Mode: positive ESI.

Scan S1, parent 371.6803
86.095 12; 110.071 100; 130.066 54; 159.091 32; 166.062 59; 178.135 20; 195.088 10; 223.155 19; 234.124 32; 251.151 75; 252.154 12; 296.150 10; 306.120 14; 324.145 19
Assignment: Low-mass fragments fit 159.091 C10H11N2+, 130.066 C9H8N+. Possible markers: 159.091 (tryptophan immonium), 130.066 (indole methylene). Eluted at 204 s.

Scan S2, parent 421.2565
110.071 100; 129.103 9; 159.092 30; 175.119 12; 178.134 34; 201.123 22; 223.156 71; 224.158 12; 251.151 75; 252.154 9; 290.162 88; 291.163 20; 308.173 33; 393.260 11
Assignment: Losses from the precursor: CO to 393.260. Low-mass fragments fit 159.092 C10H11N2+, 110.071 C5H8N3+. Possible markers: 159.092 (tryptophan immonium), 110.071 (histidine immonium). Formula candidates: C20H33N6O4+ (90% of fragment height). Eluted at 194 s.

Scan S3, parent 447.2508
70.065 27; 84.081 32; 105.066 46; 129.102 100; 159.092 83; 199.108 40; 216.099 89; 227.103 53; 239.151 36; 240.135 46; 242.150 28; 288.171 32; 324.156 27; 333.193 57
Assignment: Low-mass fragments fit 105.066 C3H9N2O2+, 84.081 C5H10N+, 70.065 C4H8N+. Possible markers: 84.081 (lysine or pipecolate immonium), 70.065 (proline immonium). Formula candidates: C24H35N2O6+ (100% of fragment height). Eluted at 205 s.

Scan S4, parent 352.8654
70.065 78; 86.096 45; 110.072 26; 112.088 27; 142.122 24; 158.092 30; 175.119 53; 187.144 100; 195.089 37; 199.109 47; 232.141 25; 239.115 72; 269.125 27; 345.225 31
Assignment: Low-mass fragments fit 86.096 C5H12N+, 70.065 C4H8N+. Possible markers: 86.096 (leucine or isoleucine immonium), 70.065 (proline immonium). Eluted at 199 s.

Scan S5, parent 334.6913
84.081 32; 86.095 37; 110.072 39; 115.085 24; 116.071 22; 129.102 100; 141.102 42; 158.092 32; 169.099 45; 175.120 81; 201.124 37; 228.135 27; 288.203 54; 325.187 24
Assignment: Low-mass fragments fit 129.102 C6H13N2O+, 116.071 C5H10NO2+, 84.081 C5H10N+. Possible markers: 84.081 (lysine or pipecolate immonium). Eluted at 200 s.

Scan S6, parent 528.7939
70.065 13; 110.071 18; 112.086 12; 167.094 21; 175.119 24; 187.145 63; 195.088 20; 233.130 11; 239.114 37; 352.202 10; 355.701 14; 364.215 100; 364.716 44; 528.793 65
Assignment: Low-mass fragments fit 112.086 C5H10N3+, 110.071 C5H8N3+, 70.065 C4H8N+. Possible markers: 110.071 (histidine immonium). Eluted at 201 s.

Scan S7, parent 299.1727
86.096 14 C5H12N+; 90.055 7 C3H8NO2+; 110.071 35 C5H8N3+; 138.066 7 C6H8N3O+; 152.082 28 C7H10N3O+; 166.061 20 C7H8N3O2+; 167.092 22 C7H11N4O+; 179.093 15 C8H11N4O+; 195.087 15 C8H11N4O2+; 197.103 22 C8H13N4O2+; 207.089 11 C11H13NO3+•; 208.073 33 C11H12O4+•; 225.099 100 C9H13N4O3+ (loss of C4H10O); 226.101 11
Assignment: Ion formula probably C13H23N4O4+. Estimated probability 0.75. Eluted at 197 s.

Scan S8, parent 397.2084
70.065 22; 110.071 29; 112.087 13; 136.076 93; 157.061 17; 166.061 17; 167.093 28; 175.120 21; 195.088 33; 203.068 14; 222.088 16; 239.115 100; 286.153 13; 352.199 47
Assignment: Low-mass fragments fit 136.076 C8H10NO+, 112.087 C5H10N3+, 70.065 C4H8N+. Possible markers: 136.076 (tyrosine immonium), 70.065 (proline immonium). Formula candidates: C18H29N4O6+ (93% of fragment height). Eluted at 202 s.

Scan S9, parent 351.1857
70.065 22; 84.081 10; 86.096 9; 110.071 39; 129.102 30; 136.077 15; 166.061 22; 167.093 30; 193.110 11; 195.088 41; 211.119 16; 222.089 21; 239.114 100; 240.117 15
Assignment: Low-mass fragments fit 110.071 C5H8N3+, 86.096 C5H12N+, 84.081 C5H10N+, 70.065 C4H8N+. Possible markers: 110.071 (histidine immonium), 70.065 (proline immonium). Eluted at 198 s.

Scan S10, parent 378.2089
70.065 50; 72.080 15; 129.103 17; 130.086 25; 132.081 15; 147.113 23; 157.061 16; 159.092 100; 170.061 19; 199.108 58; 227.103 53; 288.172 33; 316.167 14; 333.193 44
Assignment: Low-mass fragments fit 159.092 C10H11N2+, 157.061 C6H9N2O3+, 147.113 C6H15N2O2+, 132.081 C9H10N+, 130.086 C6H12NO2+, 129.103 C6H13N2O+, 72.080 C4H10N+, 70.065 C4H8N+. Possible markers: 159.092 (tryptophan immonium), 70.065 (proline immonium). Eluted at 197 s.

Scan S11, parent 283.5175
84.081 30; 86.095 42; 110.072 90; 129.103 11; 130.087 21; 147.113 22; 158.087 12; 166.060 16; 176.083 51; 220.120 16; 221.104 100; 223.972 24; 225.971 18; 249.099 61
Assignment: No annotation. Eluted at 210 s.

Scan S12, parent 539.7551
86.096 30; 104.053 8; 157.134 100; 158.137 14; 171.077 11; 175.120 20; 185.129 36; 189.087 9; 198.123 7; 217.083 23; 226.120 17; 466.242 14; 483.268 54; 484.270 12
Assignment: Low-mass fragments fit 157.134 C8H17N2O+, 86.096 C5H12N+. Possible markers: 86.096 (leucine or isoleucine immonium). Eluted at 197 s.

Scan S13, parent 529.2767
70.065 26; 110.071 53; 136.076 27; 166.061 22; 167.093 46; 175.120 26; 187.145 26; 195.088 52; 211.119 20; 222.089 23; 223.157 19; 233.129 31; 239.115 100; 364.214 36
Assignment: Low-mass fragments fit 136.076 C8H10NO+, 70.065 C4H8N+. Possible markers: 136.076 (tyrosine immonium), 70.065 (proline immonium). Eluted at 202 s.

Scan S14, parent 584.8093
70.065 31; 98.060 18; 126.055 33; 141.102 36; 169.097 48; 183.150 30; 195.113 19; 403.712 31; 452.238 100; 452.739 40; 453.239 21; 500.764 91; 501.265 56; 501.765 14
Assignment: Low-mass fragments fit 169.097 C8H13N2O2+, 141.102 C7H13N2O+, 98.060 C5H8NO+, 70.065 C4H8N+. Possible markers: 70.065 (proline immonium). Eluted at 205 s.

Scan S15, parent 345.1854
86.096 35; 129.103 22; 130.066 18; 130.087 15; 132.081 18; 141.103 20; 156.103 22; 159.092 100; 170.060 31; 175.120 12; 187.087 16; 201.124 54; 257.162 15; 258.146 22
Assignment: Low-mass fragments fit 141.103 C7H13N2O+, 132.081 C9H10N+, 130.087 C6H12NO2+, 130.066 C9H8N+, 129.103 C6H13N2O+, 86.096 C5H12N+. Possible markers: 130.066 (indole methylene), 86.096 (leucine or isoleucine immonium). Formula candidates: C16H29N2O4S+ (86% of fragment height). Eluted at 204 s.

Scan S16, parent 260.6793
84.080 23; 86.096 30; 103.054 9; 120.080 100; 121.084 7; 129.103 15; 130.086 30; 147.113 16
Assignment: No confident match or formula. Eluted at 217 s.

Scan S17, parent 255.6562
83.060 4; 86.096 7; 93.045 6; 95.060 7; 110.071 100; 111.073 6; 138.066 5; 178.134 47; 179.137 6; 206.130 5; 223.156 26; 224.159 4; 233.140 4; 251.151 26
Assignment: Unassigned. Eluted at 195 s.

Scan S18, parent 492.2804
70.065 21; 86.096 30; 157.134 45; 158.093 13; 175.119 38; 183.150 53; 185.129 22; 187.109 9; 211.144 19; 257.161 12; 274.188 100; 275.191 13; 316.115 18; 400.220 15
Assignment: Low-mass fragments fit 157.134 C8H17N2O+, 86.096 C5H12N+, 70.065 C4H8N+. Possible markers: 86.096 (leucine or isoleucine immonium), 70.065 (proline immonium). Eluted at 217 s.

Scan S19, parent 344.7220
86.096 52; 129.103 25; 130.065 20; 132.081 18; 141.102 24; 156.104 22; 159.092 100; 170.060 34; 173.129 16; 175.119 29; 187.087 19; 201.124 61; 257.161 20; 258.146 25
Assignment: Low-mass fragments fit 141.102 C7H13N2O+, 132.081 C9H10N+, 130.065 C9H8N+, 129.103 C6H13N2O+, 86.096 C5H12N+. Possible markers: 130.065 (indole methylene), 86.096 (leucine or isoleucine immonium). Eluted at 203 s.

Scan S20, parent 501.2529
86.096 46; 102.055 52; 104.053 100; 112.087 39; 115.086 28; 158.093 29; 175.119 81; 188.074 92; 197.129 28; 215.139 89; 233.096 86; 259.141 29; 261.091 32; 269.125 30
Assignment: Low-mass fragments fit 115.086 C5H11N2O+, 112.087 C5H10N3+, 102.055 C4H8NO2+, 86.096 C5H12N+. Possible markers: 86.096 (leucine or isoleucine immonium). Eluted at 204 s.

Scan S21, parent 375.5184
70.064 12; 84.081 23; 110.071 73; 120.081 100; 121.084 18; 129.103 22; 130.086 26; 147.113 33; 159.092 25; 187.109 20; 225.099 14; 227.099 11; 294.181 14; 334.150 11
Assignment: Low-mass fragments fit 159.092 C10H11N2+, 130.086 C6H12NO2+, 129.103 C6H13N2O+, 120.081 C8H10N+, 110.071 C5H8N3+, 84.081 C5H10N+, 70.064 C4H8N+. Possible markers: 159.092 (tryptophan immonium), 120.081 (phenylalanine immonium), 110.071 (histidine immonium). Eluted at 209 s.

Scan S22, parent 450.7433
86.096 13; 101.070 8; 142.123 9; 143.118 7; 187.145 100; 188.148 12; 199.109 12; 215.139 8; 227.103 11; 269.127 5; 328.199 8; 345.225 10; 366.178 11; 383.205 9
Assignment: Low-mass fragments fit 143.118 C7H15N2O+, 142.123 C8H16NO+, 86.096 C5H12N+. Eluted at 209 s.

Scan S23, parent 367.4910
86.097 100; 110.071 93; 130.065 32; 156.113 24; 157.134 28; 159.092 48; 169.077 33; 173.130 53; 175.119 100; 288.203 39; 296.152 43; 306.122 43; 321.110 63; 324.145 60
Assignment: Low-mass fragments fit 159.092 C10H11N2+, 157.134 C8H17N2O+, 156.113 C7H14N3O+, 130.065 C9H8N+, 110.071 C5H8N3+, 86.097 C5H12N+. Possible markers: 159.092 (tryptophan immonium), 130.065 (indole methylene), 110.071 (histidine immonium). Eluted at 219 s.

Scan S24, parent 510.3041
86.095 8; 110.071 86 C5H8N3+; 111.074 8; 138.066 12 C6H8N3O+; 178.134 33 C10H16N3+; 206.129 8 C11H16N3O+; 223.156 100 C11H19N4O+; 224.158 13; 251.150 77 C12H19N4O2+; 252.155 14; 290.162 23 C14H20N5O2+; 308.173 16; 421.256 9 C20H33N6O4+ (loss of C3H7NO2); 510.304 34 precursor
Assignment: [M+H]+ of C23H39N7O6; a weak lead is CC(C)CC(NC(=O)CNC(=O)C(CC(C)C)NC(=O)C(N)Cc1cnc[nH]1)C(=O)NC(C)C(=O)O or something close to it. Likely class: Polypeptides. Estimated probability 0.52. Eluted at 195 s.
Structure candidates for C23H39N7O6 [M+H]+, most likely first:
0.32 CC(C)CC(NC(=O)CNC(=O)C(CC(C)C)NC(=O)C(N)Cc1cnc[nH]1)C(=O)NC(C)C(=O)O
0.03 CCC(C)C(NC(=O)C(N)Cc1cnc[nH]1)C(=O)NCC(=O)NC(CC(C)C)C(=O)NC(C)C(=O)O (in silico)
0.65 other

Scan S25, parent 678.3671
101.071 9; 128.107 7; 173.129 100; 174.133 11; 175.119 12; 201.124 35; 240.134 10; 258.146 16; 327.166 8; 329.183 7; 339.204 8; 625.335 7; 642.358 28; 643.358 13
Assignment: Low-mass fragments fit 128.107 C7H14NO+, 101.071 C4H9N2O+. Eluted at 212 s.

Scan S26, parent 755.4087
169.134 28 C9H17N2O+; 197.129 21 C10H17N2O2+; 227.104 11 C11H11N6+; 324.157 13; 333.191 14; 423.221 12 C15H31N6O8+; 510.231 8 C21H32N7O8+; 559.288 33; 560.289 8; 609.305 16; 622.031 8; 656.340 67 C32H46N7O8+ (loss of C5H9NO); 657.341 26; 755.408 100 precursor
Assignment: Ion C37H55N8O9+, likely [M+H]+ of C37H54N8O9; structure open. Estimated probability 0.89. Eluted at 200 s.

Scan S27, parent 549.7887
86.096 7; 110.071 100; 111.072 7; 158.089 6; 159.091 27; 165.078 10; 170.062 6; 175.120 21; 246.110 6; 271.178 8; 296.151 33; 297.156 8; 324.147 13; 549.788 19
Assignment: Low-mass fragments fit 159.091 C10H11N2+, 110.071 C5H8N3+, 86.096 C5H12N+. Possible markers: 159.091 (tryptophan immonium), 110.071 (histidine immonium). Eluted at 220 s.

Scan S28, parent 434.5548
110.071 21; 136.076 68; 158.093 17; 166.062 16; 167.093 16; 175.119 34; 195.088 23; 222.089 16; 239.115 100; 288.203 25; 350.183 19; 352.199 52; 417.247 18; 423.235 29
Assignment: Low-mass fragments fit 136.076 C8H10NO+, 110.071 C5H8N3+. Possible markers: 136.076 (tyrosine immonium), 110.071 (histidine immonium). Eluted at 207 s.

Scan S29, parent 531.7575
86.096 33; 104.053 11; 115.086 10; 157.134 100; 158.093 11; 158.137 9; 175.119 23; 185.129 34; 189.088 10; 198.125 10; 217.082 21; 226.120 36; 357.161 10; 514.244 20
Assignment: Low-mass fragments fit 157.134 C8H17N2O+, 115.086 C5H11N2O+, 86.096 C5H12N+. Possible markers: 86.096 (leucine or isoleucine immonium). Eluted at 218 s.

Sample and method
Source: Homo sapiens
Instrument: maXis
Study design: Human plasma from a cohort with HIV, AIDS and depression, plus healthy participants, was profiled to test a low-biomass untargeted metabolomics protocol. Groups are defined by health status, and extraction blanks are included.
Material: blood plasma
Clinical group: HIV infection
Extract: ethanol-water (9:1)
Method: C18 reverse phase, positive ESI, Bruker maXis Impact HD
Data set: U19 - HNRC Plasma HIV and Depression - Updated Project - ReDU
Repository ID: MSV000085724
